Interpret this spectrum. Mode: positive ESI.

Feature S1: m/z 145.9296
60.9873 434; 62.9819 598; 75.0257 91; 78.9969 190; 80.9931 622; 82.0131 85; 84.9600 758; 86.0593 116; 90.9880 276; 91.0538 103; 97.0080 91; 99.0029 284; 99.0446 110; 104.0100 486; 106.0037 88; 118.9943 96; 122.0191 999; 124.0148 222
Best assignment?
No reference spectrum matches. No formula scored well. Elutes at 145 s.

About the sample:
Sample origin: Nocardia
MS platform: maXis
Preparation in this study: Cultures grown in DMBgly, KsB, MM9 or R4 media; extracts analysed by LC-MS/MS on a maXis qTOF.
Strain: IFM0406
Medium: MM9
Title: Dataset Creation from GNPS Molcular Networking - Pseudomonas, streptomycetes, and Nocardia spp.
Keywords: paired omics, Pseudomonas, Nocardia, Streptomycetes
